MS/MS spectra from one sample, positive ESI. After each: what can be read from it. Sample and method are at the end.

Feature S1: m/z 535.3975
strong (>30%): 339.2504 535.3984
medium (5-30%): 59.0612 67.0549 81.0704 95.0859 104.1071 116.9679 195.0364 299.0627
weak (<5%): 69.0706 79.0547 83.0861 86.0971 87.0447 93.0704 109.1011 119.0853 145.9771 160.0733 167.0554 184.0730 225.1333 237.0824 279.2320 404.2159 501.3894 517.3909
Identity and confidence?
Ion formula probably C32H55O6+. This scan alone may not settle the call. Retention time: 5.5 min.

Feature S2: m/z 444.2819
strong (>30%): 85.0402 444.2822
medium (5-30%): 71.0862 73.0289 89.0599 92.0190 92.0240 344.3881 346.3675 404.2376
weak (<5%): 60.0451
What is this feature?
By mass alone: 89.0599 C4H9O2+, 85.0402 C3H5N2O+, 73.0289 C3H5O2+, 71.0862 C5H11+, 60.0451 C2H6NO+. Retention time: 6.3 min.

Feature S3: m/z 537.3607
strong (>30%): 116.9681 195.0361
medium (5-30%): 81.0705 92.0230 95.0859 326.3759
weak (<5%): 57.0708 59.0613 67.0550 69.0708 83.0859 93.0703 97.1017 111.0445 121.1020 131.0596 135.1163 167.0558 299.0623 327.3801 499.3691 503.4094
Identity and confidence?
By mass alone: 95.0859 C7H11+, 81.0705 C6H9+. Retention time: 6.6 min.

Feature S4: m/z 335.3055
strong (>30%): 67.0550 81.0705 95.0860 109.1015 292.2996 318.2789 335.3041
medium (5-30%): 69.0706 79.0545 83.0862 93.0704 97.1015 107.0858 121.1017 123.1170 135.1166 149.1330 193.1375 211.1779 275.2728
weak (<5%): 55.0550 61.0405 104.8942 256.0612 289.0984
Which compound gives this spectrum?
Precursor loses HNCO to 292.2996. By mass alone: 149.1330 C11H17+, 123.1170 C9H15+, 121.1017 C9H13+, 109.1015 C8H13+, 107.0858 C8H11+, 97.1015 C7H13+, 95.0860 C7H11+, 93.0704 C7H9+, 83.0862 C6H11+, 81.0705 C6H9+, 79.0545 C6H7+, 69.0706 C5H9+, 67.0550 C5H7+. Retention time: 5.9 min.

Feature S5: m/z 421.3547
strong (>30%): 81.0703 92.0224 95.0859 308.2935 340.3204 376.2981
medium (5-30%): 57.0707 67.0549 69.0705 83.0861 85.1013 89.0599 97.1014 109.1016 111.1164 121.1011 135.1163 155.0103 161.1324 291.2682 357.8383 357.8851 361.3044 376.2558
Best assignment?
Precursor loses C2H7N to 376.2981. By mass alone: 121.1011 C9H13+, 109.1016 C8H13+, 97.1014 C7H13+, 95.0859 C7H11+, 89.0599 C4H9O2+, 85.1013 C6H13+, 83.0861 C6H11+, 81.0703 C6H9+, 69.0705 C5H9+, 67.0549 C5H7+. Retention time: 5.2 min.

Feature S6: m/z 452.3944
strong (>30%): 71.0862 [C5H11+] 89.0602 133.0858 435.3658
medium (5-30%): 57.0706 [C4H9+] 59.0611 60.0815 67.0548 [C5H7+] 69.0706 [C5H9+] 73.0289 [C3H5O2+] 81.0703 [C6H9+] 83.0860 [C6H11+] 85.1017 [C6H13+] 93.0703 [C7H9+] 95.0856 [C7H11+] 109.1016 [C8H13+] 121.1012 [C9H13+] 123.1166 [C9H15+] 133.1017 [C10H13+] 155.0701 [C8H11O3+] 161.1323 [C12H17+] 217.0172 239.1479 259.0652 317.1956 407.3359 415.3557 435.3089
What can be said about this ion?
Ion formula probably C24H54NO6+. Retention time: 5.2 min.
Ranked candidates for C24H50O6 [M+NH4]+: 0.39 CCCCCCCCCCCCCCOCCOCCOCCOCCOCCO; 0.61 not listed

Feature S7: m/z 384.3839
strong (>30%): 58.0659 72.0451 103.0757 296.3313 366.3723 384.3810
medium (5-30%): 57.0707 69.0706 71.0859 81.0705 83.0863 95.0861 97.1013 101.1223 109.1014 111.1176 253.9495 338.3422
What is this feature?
Precursor loses C2H6O to 338.3422. By mass alone: 111.1176 C8H15+, 109.1014 C8H13+, 103.0757 C5H11O2+, 97.1013 C7H13+, 95.0861 C7H11+, 81.0705 C6H9+, 72.0451 C3H6NO+, 71.0859 C5H11+. Retention time: 6.0 min.

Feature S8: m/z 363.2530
strong (>30%): 57.0707 [C4H9+] 149.0232 [C8H5O3+]
medium (5-30%): 83.0222 99.1172 [C7H15+] 323.2662
weak (<5%): 92.0215 150.0264 336.1687
What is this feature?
Tentatively Diheptyl phthalate, CCCCCCCOC(=O)c1ccccc1C(=O)OCCCCCCC or a related isomer (C22H34O4, [M+H]+). Class: Benzene and substituted derivatives. Retention time: 5.5 min.
Ranked candidates for C22H34O4 [M+H]+: 0.30 Diisoheptyl phthalate, CC(C)CCCCOC(=O)c1ccccc1C(=O)OCCCCC(C)C; 0.13 Diheptyl phthalate, CCCCCCCOC(=O)c1ccccc1C(=O)OCCCCCCC; 0.08 bis(4,4-dimethylpentyl) benzene-1,2-dicarboxylate, CC(C)(C)CCCOC(=O)c1ccccc1C(=O)OCCCC(C)(C)C; 0.05 bis(2-ethylpentyl) benzene-1,2-dicarboxylate, CCCC(CC)COC(=O)c1ccccc1C(=O)OCC(CC)CCC; 0.05 bis(4-methylhexyl) benzene-1,2-dicarboxylate, CCC(C)CCCOC(=O)c1ccccc1C(=O)OCCCC(C)CC; 0.39 not listed

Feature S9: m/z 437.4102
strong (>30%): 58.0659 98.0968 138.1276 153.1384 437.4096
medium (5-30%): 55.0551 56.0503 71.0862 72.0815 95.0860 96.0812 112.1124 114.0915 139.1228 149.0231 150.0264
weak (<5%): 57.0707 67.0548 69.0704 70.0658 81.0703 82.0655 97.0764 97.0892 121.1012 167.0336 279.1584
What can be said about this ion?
By mass alone: 138.1276 C9H16N+, 121.1012 C9H13+, 114.0915 C6H12NO+, 112.1124 C7H14N+, 98.0968 C6H12N+, 97.0764 C5H9N2+, 96.0812 C6H10N+, 95.0860 C7H11+, 72.0815 C4H10N+, 71.0862 C5H11+, 69.0704 C5H9+. Retention time: 6.1 min.

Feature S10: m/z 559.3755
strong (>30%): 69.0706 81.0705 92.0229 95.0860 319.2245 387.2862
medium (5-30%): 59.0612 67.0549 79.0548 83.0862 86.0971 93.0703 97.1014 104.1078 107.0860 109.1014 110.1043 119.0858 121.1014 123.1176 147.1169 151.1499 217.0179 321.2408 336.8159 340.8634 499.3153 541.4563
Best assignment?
By mass alone: 147.1169 C11H15+, 123.1176 C9H15+, 121.1014 C9H13+, 119.0858 C9H11+, 109.1014 C8H13+, 107.0860 C8H11+, 104.1078 C5H14NO+, 97.1014 C7H13+, 95.0860 C7H11+, 93.0703 C7H9+, 86.0971 C5H12N+, 83.0862 C6H11+, 81.0705 C6H9+, 79.0548 C6H7+, 69.0706 C5H9+, 67.0549 C5H7+. Often a marker: 104.1078 (choline); isomers are possible. Retention time: 7.0 min.

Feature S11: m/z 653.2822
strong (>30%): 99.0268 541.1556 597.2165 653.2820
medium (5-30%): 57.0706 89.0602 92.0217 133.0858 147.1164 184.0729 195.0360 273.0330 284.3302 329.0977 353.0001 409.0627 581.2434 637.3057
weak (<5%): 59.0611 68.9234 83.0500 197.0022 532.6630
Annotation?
By mass alone: 89.0602 C4H9O2+, 59.0611 C2H7N2+. Often a marker: 89.0602 (polyethylene glycol unit); isomers are possible. Retention time: 5.3 min.

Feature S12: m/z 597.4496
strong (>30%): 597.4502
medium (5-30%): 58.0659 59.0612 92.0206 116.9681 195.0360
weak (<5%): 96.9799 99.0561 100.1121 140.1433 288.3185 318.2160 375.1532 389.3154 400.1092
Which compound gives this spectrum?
Ion formula probably C36H62NaO5+. This ion alone may not settle the call. Retention time: 6.1 min.

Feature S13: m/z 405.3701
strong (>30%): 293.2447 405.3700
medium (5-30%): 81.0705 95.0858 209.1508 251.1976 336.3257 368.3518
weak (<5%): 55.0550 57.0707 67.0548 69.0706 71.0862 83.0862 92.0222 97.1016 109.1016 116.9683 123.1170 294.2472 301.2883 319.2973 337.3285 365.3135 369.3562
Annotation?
By mass alone: 109.1016 C8H13+, 95.0858 C7H11+, 83.0862 C6H11+, 81.0705 C6H9+, 69.0706 C5H9+, 67.0548 C5H7+. Retention time: 6.5 min.

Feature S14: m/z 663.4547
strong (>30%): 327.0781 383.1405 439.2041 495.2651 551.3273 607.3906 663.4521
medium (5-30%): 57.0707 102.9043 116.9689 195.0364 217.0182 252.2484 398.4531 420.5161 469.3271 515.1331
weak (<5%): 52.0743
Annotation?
Composition C42H64O4P+; not identified further. Retention time: 6.7 min.

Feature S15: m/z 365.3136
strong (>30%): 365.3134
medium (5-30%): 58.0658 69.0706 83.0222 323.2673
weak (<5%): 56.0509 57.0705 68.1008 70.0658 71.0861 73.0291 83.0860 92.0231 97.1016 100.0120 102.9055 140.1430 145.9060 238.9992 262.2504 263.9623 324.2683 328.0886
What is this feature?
Precursor loses C3H6 to 323.2673. By mass alone: 97.1016 C7H13+, 83.0860 C6H11+, 73.0291 C3H5O2+, 71.0861 C5H11+, 70.0658 C4H8N+, 69.0706 C5H9+, 58.0658 C3H8N+, 57.0705 C4H9+. Retention time: 5.2 min.

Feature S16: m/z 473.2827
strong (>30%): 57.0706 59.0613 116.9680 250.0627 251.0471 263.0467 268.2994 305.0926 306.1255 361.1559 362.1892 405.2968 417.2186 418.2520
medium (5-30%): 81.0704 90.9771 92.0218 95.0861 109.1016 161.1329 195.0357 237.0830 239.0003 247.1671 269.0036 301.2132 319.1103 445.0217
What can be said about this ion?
By mass alone: 161.1329 C12H17+, 109.1016 C8H13+, 95.0861 C7H11+, 81.0704 C6H9+, 57.0706 C4H9+. Retention time: 5.8 min.

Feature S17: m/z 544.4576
strong (>30%): 81.0704 [C6H9+] 95.0860 [C7H11+] 217.0175 281.2465 299.2574
medium (5-30%): 57.0707 [C4H9+] 67.0549 [C5H7+] 69.0705 [C5H9+] 71.0862 [C5H11+] 83.0861 [C6H11+] 97.1017 [C7H13+] 105.0697 [C8H9+] 107.0861 [C8H11+] 109.1016 [C8H13+] 119.0862 [C9H11+] 121.1010 [C9H13+] 133.1020 [C10H13+] 137.1324 [C10H17+] 141.1279 [C9H17O+] 155.1429 [C10H19O+] 161.1320 [C12H17+] 179.1426 [C12H19O+] 184.0734 [C9H12O4+•] 211.1689 [C13H23O2+] 238.2107 245.2255 263.2372 [C18H31O+] 385.8144
Best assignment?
Likely formula C31H58O6 ([M+NH4]+, ion C31H62NO6+). Retention time: 6.4 min.

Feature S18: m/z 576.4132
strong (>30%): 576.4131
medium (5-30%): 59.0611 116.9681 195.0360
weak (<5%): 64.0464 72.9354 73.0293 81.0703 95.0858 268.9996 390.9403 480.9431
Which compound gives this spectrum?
By mass alone: 95.0858 C7H11+, 81.0703 C6H9+. Retention time: 5.9 min.

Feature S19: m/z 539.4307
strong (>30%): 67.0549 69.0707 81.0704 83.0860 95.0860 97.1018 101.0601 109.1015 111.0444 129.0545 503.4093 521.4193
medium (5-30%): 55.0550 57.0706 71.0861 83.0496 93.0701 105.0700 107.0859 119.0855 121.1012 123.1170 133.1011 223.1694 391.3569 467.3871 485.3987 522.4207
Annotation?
By mass alone: 133.1011 C10H13+, 129.0545 C6H9O3+, 123.1170 C9H15+, 121.1012 C9H13+, 119.0855 C9H11+, 111.0444 C6H7O2+, 109.1015 C8H13+, 107.0859 C8H11+, 105.0700 C8H9+, 101.0601 C5H9O2+, 97.1018 C7H13+, 95.0860 C7H11+, 93.0701 C7H9+, 83.0860 C6H11+, 83.0496 C5H7O+, 81.0704 C6H9+, 71.0861 C5H11+, 67.0549 C5H7+, 57.0706 C4H9+. Retention time: 6.0 min.

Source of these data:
Organism: Homo sapiens
MS platform: Q-Exactive MS
Study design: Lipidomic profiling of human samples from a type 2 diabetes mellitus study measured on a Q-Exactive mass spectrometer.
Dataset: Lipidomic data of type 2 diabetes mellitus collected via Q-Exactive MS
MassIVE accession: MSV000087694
